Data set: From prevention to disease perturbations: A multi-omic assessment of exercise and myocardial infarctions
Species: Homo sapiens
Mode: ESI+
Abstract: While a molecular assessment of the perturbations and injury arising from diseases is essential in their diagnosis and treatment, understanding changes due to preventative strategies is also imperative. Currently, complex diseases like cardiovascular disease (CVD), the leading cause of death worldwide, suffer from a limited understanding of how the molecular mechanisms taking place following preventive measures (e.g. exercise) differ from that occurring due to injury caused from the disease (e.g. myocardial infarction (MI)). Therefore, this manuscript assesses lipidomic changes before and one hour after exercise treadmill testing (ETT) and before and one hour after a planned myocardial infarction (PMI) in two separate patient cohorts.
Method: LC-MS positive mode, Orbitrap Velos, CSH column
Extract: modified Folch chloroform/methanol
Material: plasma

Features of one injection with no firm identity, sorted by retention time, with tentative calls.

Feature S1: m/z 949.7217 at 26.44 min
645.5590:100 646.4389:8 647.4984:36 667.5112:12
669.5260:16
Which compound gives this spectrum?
Best ion formula, uncertain: C61H98NaO6+.
Peak assignments: 647.4984 C41H68NaO4+; 669.5260 C46H69O3+

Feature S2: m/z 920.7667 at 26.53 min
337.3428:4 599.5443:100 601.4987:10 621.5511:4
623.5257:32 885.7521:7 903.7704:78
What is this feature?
Best ion formula, uncertain: C59H102NO6+. (p = 0.88).
Peak assignments: 599.5443 C43H69N+•; 601.4987 C42H65O2+; 623.5257 C38H71O6+

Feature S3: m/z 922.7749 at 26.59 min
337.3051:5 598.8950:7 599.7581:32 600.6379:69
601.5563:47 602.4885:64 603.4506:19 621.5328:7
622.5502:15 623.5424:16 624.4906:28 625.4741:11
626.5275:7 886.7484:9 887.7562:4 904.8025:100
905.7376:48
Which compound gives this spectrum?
Best ion formula, uncertain: C59H102NO6+. The selected precursor is its M+2 isotope peak.

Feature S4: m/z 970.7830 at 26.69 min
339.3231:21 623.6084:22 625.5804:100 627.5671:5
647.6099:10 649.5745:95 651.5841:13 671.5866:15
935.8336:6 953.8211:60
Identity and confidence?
Best ion formula, uncertain: C63H104NO6+. (p = 0.85).
Peak assignments: 625.5804 C42H75NO2+•; 649.5745 C41H77O5+; 651.5841 C48H75+; 671.5866 C43H77NO4+•

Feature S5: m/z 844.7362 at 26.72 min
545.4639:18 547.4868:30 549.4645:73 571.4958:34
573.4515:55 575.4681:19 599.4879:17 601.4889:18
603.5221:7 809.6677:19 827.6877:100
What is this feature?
Best ion formula, uncertain: C53H98NO6+. Some main peaks are unassigned, so the spectrum may be mixed.

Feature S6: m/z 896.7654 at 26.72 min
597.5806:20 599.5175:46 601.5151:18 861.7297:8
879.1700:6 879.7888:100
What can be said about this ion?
Ion formula C57H102NO6+; adduct and structure open. A better scan would help confirm this. Some main peaks are unassigned, so the spectrum may be mixed.

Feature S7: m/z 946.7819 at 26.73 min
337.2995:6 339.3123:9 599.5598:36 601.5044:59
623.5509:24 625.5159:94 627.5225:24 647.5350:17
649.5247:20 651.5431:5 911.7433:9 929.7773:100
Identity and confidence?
Best ion formula, uncertain: C61H104NO6+.

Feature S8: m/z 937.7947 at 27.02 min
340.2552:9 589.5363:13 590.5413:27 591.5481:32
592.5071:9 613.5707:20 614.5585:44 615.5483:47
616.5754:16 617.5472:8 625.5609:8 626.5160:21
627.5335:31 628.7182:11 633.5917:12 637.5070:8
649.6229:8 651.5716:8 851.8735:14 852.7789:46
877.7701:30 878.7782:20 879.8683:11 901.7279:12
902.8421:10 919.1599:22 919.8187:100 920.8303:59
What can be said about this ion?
Best ion formula, uncertain: C59H105N2O6+. Another ion of the same compound would help confirm this. (p = 0.89).
Peak assignments: 590.5413 C42H70O+•; 591.5481 C42H71O+; 592.5071 C40H66NO2+; 613.5707 C45H73+; 615.5483 C44H71O+; 617.5472 C35H73N2O6+; 626.5160 C40H68NO4+; 627.5335 C41H71O4+; 633.5917 C40H77N2O3+; 649.6229 C41H81N2O3+; 651.5716 C44H75O3+; 852.7789 C56H102NO4+

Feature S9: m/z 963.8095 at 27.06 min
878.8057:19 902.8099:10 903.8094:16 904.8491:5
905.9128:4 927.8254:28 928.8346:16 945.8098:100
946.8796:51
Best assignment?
Best ion formula, uncertain: C61H107N2O6+. Another ion of the same compound would help confirm this.

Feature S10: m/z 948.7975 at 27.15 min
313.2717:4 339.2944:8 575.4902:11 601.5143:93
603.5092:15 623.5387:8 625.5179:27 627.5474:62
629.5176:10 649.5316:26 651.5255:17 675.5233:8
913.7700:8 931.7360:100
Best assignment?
Ion formula C61H106NO6+; adduct and structure open.

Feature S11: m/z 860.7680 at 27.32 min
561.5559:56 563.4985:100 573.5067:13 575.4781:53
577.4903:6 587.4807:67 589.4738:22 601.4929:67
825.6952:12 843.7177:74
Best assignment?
Ion formula C54H102NO6+; adduct and structure open. A better scan would help confirm this. Some main peaks are unassigned, so the spectrum may be mixed.

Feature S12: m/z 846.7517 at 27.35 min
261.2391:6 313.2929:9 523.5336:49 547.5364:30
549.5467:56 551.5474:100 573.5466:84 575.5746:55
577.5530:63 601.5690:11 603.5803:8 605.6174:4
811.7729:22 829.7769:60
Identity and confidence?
Best ion formula, uncertain: C53H100NO6+.

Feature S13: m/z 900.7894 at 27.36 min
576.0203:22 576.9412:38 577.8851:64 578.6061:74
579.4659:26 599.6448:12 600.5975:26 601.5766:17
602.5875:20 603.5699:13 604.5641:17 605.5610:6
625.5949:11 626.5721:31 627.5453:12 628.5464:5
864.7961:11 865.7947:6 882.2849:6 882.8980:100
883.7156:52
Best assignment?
Best ion formula, uncertain: C57H104NO6+. The selected precursor is its M+2 isotope peak.

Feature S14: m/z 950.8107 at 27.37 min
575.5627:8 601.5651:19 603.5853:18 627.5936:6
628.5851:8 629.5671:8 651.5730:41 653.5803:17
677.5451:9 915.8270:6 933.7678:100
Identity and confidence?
Best ion formula, uncertain: C61H108NO6+. A better scan would help confirm this. Some main peaks are unassigned, so the spectrum may be mixed.

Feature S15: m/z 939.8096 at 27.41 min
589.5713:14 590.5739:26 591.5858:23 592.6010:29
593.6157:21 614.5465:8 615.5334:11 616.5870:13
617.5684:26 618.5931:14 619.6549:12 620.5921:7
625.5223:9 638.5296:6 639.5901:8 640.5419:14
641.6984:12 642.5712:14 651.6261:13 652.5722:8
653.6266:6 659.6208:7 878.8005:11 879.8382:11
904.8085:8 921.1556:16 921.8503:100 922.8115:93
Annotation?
Best ion formula, uncertain: C59H107N2O6+. Another ion of the same compound would help confirm this. (p = 0.69).
Peak assignments: 589.5713 C43H73+; 591.5858 C43H75+; 592.6010 C39H78NO2+; 615.5334 C40H71O4+; 616.5870 C37H78NO5+; 639.5901 C40H79O5+; 640.5419 C42H72O4+•; 642.5712 C41H74N2O3+•; 651.6261 C42H83O4+; 922.8115 C59H106N2O5+•
